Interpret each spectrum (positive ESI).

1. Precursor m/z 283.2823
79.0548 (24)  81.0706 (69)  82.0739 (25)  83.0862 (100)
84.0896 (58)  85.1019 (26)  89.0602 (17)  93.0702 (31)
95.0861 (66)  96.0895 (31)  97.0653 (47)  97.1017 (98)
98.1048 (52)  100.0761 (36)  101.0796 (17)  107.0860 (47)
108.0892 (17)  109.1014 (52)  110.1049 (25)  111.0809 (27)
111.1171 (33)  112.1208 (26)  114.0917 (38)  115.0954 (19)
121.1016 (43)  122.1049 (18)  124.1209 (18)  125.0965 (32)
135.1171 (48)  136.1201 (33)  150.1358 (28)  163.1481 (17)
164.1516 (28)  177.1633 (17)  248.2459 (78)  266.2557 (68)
A weak lead: FA 18:1 amide, C18H35NO, [M+H]+. The selected precursor is its M+1 isotope peak. Confidence 0.59. Eluted at 682 s.

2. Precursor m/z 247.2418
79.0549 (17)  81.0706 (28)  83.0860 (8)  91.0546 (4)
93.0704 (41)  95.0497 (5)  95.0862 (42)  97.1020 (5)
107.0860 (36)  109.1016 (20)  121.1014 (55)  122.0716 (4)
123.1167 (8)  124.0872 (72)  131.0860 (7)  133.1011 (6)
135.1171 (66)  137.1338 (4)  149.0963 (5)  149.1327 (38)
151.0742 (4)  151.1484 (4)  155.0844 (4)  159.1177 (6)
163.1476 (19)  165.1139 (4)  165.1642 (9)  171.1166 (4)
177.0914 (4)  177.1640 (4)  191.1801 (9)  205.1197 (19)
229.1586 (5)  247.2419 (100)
Composition C18H31+; not identified further. May be an in-source fragment. Confidence 1.00. Eluted at 666 s.
Fragment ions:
  79.0549 C6H7+ (C12H24 lost)
  81.0706 C6H9+ (C12H22 lost)
  83.0860 C6H11+ (C12H20 lost)
  91.0546 C7H7+ (C11H24 lost)
  93.0704 C7H9+ (C11H22 lost)
  95.0862 C7H11+ (C11H20 lost)
  97.1020 C7H13+ (C11H18 lost)
  107.0860 C8H11+ (C10H20 lost)
  109.1016 C8H13+ (C10H18 lost)
  121.1014 C9H13+ (C9H18 lost)
  123.1167 C9H15+ (C9H16 lost)
  133.1011 C10H13+ (C8H18 lost)
  135.1171 C10H15+ (C8H16 lost)
  137.1338 C10H17+ (C8H14 lost)
  149.1327 C11H17+ (C7H14 lost)
  151.1484 C11H19+ (C7H12 lost)
  163.1476 C12H19+ (C6H12 lost)
  165.1642 C12H21+ (C6H10 lost)
  177.1640 C13H21+ (C5H10 lost)
  191.1801 C14H23+ (C4H8 lost)
  247.2419 C18H31+ (precursor)

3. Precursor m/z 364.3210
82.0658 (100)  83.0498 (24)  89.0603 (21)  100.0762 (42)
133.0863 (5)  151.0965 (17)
Composition C23H42NO2+; not identified further. A better scan would help confirm this. Confidence 0.97. Eluted at 672 s.
Fragment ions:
  82.0658 C5H8N+
  83.0498 C5H7O+
  100.0762 C5H10NO+

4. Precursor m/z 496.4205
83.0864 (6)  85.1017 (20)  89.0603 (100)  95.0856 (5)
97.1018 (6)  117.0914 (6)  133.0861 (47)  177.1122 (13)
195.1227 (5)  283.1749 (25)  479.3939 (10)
[M+NH4]+ of C26H54O7; a weak lead is 3,6,9,12,15,18-Hexaoxadotriacontan-1-ol, CCCCCCCCCCCCCCOCCOCCOCCOCCOCCOCCO or something close to it. Likely class: Organooxygen compounds. Confidence 0.58. Eluted at 670 s.
Ranked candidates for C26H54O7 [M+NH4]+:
  0.58 3,6,9,12,15,18-Hexaoxadotriacontan-1-ol, CCCCCCCCCCCCCCOCCOCCOCCOCCOCCOCCO
  0.42 not listed
Fragment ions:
  83.0864 C6H11+
  85.1017 C6H13+
  95.0856 C7H11+
  97.1018 C7H13+
  117.0914 C6H13O2+
  195.1227 C8H19O5+
  479.3939 C26H55O7+ (NH3 lost)

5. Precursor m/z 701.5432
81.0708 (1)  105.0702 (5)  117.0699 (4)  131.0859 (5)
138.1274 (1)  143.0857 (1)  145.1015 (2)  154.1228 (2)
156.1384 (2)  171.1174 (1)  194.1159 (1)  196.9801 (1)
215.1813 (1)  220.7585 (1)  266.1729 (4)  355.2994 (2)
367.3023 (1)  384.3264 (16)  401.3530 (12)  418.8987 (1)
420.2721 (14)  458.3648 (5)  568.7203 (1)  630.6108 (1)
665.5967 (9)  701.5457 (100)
Tentative composition C40H74N2NaO6+. Confidence 0.51. Eluted at 675 s.
Fragment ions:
  81.0708 C6H9+
  105.0702 C8H9+
  117.0699 C9H9+
  131.0859 C10H11+
  138.1274 C9H16N+
  143.0857 C11H11+
  145.1015 C11H13+
  154.1228 C9H16NO+
  156.1384 C9H18NO+
  171.1174 C13H15+
  194.1159 C9H17NNaO2+
  196.9801 C4H2N2NaO6+
  266.1729 C13H25NNaO3+
  384.3264 C26H42NO+
  401.3530 C26H45N2O+
  420.2721 C22H39NNaO5+
  458.3648 C29H48NO3+
  701.5457 C40H74N2NaO6+ (precursor)

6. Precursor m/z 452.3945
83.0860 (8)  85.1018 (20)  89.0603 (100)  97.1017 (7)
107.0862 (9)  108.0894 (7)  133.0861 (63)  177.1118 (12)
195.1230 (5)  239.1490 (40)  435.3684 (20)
Likely CCCCCCCCCCCCCCOCCOCCOCCOCCOCCO or a close isomer (C24H50O6, [M+NH4]+). Likely class: Organooxygen compounds. Confidence 0.72. Eluted at 673 s.
Ranked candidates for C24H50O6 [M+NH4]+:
  0.72 CCCCCCCCCCCCCCOCCOCCOCCOCCOCCO
  0.28 not listed
Fragment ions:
  83.0860 C6H11+
  85.1018 C6H13+
  97.1017 C7H13+
  107.0862 C8H11+
  195.1230 C8H19O5+
  239.1490 C10H23O6+
  435.3684 C24H51O6+ (NH3 lost)

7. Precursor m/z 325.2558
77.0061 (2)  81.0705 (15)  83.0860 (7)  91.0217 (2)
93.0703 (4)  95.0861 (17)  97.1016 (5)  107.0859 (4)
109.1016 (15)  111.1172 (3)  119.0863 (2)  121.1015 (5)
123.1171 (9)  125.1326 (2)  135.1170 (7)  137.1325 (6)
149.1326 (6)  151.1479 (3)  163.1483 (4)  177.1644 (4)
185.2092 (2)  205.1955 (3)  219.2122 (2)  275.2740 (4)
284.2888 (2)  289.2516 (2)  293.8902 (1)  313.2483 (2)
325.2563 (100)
Tentative composition C20H37OS+. Confidence 0.53. Eluted at 670 s.
Fragment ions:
  77.0061 C2H5OS+
  81.0705 C6H9+
  83.0860 C6H11+
  91.0217 C3H7OS+
  93.0703 C7H9+
  95.0861 C7H11+
  97.1016 C7H13+
  107.0859 C8H11+
  109.1016 C8H13+
  111.1172 C8H15+
  119.0863 C9H11+
  121.1015 C9H13+
  123.1171 C9H15+
  125.1326 C9H17+
  135.1170 C10H15+ (C10H22OS lost)
  137.1325 C10H17+ (C10H20OS lost)
  149.1326 C11H17+ (C9H20OS lost)
  151.1479 C11H19+ (C9H18OS lost)
  163.1483 C12H19+ (C8H18OS lost)
  177.1644 C13H21+ (C7H16OS lost)
  205.1955 C15H25+ (C5H12OS lost)
  219.2122 C16H27+ (C4H10OS lost)
  275.2740 C20H35+ (H2OS lost)
  325.2563 C20H37OS+ (precursor)

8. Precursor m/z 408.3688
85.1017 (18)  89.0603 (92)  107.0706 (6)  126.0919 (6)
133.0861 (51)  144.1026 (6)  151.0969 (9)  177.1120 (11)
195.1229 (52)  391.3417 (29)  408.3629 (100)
Low-mass fragments fit 151.0969 C6H15O4+, 144.1026 C7H14NO2+, 133.0861 C6H13O3+, 126.0919 C7H12NO+, 107.0706 C4H11O3+, 89.0603 C4H9O2+, 85.1017 C6H13+. Eluted at 671 s.

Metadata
Source given for the study: environmental samples
MS platform: Q Exactive
Preparation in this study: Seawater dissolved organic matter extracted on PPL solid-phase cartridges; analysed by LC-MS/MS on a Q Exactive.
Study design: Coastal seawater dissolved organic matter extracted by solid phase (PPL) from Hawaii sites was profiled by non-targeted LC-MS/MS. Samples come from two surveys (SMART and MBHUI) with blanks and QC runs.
Extract: PPL solid phase extraction
Material: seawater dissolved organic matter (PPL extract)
Setting: coastal survey (MBHUI)
Study: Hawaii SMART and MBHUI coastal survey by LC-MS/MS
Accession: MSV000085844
